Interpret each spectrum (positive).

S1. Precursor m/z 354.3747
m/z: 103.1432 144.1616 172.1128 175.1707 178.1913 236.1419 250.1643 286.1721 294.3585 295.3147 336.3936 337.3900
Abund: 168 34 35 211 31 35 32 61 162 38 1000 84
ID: Tentative composition C23H48NO+. This scan alone may not settle the call. Much of the strong signal is not assigned to this ion. RT 15.0 min.

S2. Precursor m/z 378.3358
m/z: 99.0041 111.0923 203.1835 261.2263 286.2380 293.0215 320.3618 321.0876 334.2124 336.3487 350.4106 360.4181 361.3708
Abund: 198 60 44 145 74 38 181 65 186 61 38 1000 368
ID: Tentative composition C22H45NNaO2+. Another ion of the same compound would help confirm this. Much of the strong signal is not assigned to this ion. RT 14.8 min.

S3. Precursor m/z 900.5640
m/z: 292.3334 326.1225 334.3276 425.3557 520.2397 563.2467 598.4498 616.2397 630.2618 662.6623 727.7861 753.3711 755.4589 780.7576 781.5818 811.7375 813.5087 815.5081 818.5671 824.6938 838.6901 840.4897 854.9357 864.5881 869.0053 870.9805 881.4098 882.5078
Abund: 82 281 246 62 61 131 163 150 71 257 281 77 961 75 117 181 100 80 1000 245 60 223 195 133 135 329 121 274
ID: Tentative composition C47H83NO13P+. RT 14.7 min.

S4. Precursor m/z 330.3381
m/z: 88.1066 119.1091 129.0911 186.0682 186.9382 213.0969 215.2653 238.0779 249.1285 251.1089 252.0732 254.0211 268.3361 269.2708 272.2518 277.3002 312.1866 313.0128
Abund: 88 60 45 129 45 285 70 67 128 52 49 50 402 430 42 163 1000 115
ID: Tentative composition C20H44NO2+. Much of the strong signal is not assigned to this ion. RT 14.6 min.

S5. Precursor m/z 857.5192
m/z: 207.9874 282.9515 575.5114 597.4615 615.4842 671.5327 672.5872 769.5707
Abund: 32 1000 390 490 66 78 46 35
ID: Tentative composition C43H79NaO13P+. This scan alone may not settle the call. Much of the strong signal is not assigned to this ion. RT 15.1 min.

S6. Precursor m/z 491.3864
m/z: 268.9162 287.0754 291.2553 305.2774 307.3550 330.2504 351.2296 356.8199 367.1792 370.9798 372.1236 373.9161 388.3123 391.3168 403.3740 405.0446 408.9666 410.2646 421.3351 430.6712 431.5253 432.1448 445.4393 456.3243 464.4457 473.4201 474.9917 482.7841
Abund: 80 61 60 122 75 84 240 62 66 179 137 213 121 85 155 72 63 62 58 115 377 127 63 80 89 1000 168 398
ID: Ion formula C29H51N2O4+; adduct and structure open. This scan alone may not settle the call. Much of the strong signal is not assigned to this ion. RT 14.6 min.

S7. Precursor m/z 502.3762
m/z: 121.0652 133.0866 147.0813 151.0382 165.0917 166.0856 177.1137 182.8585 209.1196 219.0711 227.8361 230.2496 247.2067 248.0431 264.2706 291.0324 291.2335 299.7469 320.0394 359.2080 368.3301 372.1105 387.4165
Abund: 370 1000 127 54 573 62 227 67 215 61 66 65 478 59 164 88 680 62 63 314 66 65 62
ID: [M+NH4]+ of C27H48O7; a weak lead is CCCCCCCCCc1ccc(OCCOCCOCCOCCOCCOCCO)cc1 or something close to it. Likely class: Benzene and substituted derivatives. Estimated probability 0.51. RT 14.7 min.
Possible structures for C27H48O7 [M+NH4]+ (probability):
  CCCCCCCCCc1ccc(OCCOCCOCCOCCOCCOCCO)cc1, p=0.37
  CCCCCCC(C)(C)c1ccc(OCCOCCOCCOCCOCCOCCO)cc1, p=0.29
  CCC(C)CCC(CC)c1ccc(OCCOCCOCCOCCOCCOCCO)cc1, p=0.04
  other, p=0.30
Fragment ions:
  121.0652 C8H9O+
  147.0813 C10H11O+
  165.0917 C10H13O2+
  230.2496 C14H32NO+
  247.2067 C17H27O+
  264.2706 C18H34N+
  359.2080 C18H31O7+ (loss of C9H21N)

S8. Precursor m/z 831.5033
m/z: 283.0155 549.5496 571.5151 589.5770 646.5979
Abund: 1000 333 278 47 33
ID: Tentative composition C41H77NaO13P+. This scan alone may not settle the call. RT 14.9 min.

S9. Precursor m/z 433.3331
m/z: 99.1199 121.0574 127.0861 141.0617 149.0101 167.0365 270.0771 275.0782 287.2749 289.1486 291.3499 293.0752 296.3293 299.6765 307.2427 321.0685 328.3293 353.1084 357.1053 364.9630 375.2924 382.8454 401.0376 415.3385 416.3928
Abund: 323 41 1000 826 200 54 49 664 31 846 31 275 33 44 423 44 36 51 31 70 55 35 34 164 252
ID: Tentative composition C27H45O4+. This scan alone may not settle the call. Much of the strong signal is not assigned to this ion. RT 14.5 min.

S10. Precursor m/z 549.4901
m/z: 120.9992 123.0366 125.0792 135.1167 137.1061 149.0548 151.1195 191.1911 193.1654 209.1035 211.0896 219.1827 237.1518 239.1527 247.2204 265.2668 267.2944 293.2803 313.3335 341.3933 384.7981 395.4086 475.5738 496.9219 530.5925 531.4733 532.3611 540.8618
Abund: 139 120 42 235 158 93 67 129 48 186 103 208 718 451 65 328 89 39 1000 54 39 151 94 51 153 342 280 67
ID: Ion formula C35H65O4+; adduct and structure open. This scan alone may not settle the call. Much of the strong signal is not assigned to this ion. RT 15.1 min.

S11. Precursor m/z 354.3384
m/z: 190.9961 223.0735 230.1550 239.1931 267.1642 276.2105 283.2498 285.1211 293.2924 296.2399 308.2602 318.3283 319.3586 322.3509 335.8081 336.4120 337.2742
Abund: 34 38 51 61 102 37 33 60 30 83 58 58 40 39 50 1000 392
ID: Tentative composition C22H44NO2+. This scan alone may not settle the call. Much of the strong signal is not assigned to this ion. RT 14.6 min.

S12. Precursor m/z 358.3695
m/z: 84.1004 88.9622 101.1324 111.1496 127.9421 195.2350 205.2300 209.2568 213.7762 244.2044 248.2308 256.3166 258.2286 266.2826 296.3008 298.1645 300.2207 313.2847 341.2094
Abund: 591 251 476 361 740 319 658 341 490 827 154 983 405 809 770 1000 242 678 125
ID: Tentative composition C22H48NO2+. Much of the strong signal is not assigned to this ion. RT 15.0 min.

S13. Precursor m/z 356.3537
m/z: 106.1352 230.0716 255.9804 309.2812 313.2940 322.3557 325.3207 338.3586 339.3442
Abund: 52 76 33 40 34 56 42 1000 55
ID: Ion formula C22H46NO2+; adduct and structure open. Much of the strong signal is not assigned to this ion. RT 14.8 min.

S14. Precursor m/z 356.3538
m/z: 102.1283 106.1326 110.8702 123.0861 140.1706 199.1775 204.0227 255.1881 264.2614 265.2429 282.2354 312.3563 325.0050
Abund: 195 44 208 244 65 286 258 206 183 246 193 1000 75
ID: Ion formula C22H46NO2+; adduct and structure open. Much of the strong signal is not assigned to this ion. RT 15.2 min.

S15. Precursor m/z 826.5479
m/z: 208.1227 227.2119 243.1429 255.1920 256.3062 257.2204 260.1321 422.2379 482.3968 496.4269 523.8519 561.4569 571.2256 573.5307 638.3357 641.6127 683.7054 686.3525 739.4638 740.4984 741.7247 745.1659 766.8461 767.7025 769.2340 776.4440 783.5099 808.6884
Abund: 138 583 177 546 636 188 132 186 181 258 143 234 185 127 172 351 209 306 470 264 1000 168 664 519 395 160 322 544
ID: Tentative composition C41H81NO13P+. Another ion of the same compound would help confirm this. Much of the strong signal is not assigned to this ion. RT 15.0 min.

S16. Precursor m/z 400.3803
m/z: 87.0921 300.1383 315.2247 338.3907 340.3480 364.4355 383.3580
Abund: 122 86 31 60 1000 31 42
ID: Ion formula C24H50NO3+; adduct and structure open. Much of the strong signal is not assigned to this ion. RT 14.7 min.

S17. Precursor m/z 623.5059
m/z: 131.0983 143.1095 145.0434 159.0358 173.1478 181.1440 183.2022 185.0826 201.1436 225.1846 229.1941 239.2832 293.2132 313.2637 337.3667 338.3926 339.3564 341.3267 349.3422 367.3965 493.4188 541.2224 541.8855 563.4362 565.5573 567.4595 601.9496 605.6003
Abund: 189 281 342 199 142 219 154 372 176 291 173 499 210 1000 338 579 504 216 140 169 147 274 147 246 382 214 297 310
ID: Ion formula C41H67O4+; adduct and structure open. This scan alone may not settle the call. Much of the strong signal is not assigned to this ion. RT 14.8 min.

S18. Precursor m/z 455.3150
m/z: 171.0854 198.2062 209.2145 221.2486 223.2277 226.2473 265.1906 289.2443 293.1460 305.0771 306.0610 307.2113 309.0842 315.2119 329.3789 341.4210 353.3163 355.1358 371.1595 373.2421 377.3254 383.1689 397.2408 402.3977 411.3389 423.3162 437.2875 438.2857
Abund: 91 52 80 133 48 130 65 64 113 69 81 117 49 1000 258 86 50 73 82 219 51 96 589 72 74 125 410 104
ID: Tentative composition C27H44NaO4+. Another ion of the same compound would help confirm this. Much of the strong signal is not assigned to this ion. RT 14.6 min.

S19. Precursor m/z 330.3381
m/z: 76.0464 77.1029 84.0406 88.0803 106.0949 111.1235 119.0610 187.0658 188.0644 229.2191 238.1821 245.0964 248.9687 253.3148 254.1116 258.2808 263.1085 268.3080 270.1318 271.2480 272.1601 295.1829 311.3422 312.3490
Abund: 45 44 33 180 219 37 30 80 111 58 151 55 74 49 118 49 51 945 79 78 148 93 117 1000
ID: Tentative composition C20H44NO2+. Much of the strong signal is not assigned to this ion. RT 14.9 min.

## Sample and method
Source: Homo sapiens
MS platform: LTQ Orbitrap Velos
Study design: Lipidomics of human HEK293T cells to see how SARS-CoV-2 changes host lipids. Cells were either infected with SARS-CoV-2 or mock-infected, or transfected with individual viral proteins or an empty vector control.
Sample metadata: strain: HEK293T; treatment: viral protein NSP12 plasmid; material: cells; time: 48 h
Dataset: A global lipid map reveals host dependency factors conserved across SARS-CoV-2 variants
